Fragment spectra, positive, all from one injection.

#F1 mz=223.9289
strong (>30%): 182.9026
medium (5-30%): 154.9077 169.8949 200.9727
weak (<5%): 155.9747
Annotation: Reads as inorganic or metal-containing ion. RT = 64 s

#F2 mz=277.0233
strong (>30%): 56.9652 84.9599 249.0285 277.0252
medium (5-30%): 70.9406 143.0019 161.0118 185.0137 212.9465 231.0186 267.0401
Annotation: Reads as calcium adduct ion (CaC8H13O8+). RT = 95 s

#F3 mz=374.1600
strong (>30%): 374.1595 [C20H24NO6+ precursor]
medium (5-30%): 85.9737 123.0445 [C7H7O2+] 150.0916 [C9H12NO+] 179.0716 201.1705 222.1136 [C12H16NO3+]
Annotation: Ion formula probably C20H24NO6+. RT = 441 s

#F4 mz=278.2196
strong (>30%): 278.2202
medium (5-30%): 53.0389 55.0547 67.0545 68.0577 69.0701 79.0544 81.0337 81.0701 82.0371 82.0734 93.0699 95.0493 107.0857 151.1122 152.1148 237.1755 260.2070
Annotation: Likely the lipid FA 18:4 (C18H28O2, [M+H]+). What was isolated is the M+1 isotope of that ion. RT = 1104 s

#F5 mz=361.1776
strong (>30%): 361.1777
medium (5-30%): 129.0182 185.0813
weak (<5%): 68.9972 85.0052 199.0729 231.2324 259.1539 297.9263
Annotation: Candidate ion formulas, none certain: C17H30O6P+ (86% of fragment height). Top candidate: [M+H]+ of C17H29O6P. Under C17H30O6P+: assigned ions: 199.0729 C6H16O5P+, 85.0052 H6O3P+, 68.9972 C3HO2+. RT = 1142 s

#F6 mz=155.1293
strong (>30%): 72.0810 [C4H10N+ loss of C3H5N3] 114.0915 114.1027 [C5H12N3+ loss of C2H3N] 155.1292 [C7H15N4+ precursor]
medium (5-30%): 55.0546 [C4H7+] 70.0653 [C4H8N+ loss of C3H7N3] 72.0446 73.0476 73.0762 [C3H9N2+ loss of C4H6N2] 83.0605 [C4H7N2+ loss of C3H8N2] 97.0760 [C5H9N2+ loss of C2H6N2] 98.0715 [C4H8N3+ loss of C3H7N] 111.0918 [C6H11N2+ loss of CH4N2] 112.0873 [C5H10N3+ loss of C2H5N] 113.0826 [C4H9N4+ loss of C3H6] 138.1028 [C7H12N3+ loss of NH3]
weak (<5%): 90.9477 122.0586
Annotation: Ion formula C7H15N4+; adduct and structure open. RT = 1312 s

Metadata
Sample origin: Camellia sinensis
Mass spectrometer: Thermo Q-Exactive Focus
Preparation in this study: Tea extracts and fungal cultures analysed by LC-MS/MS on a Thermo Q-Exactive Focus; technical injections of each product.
Factory: Yunnan Menghai Tea Factory
Material: dark tea leaves
Treatment: Pu-erh tea
Time: 1 years storage
Project: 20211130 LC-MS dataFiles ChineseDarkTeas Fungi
Tags: Chinese dark teas, fungi
Accession: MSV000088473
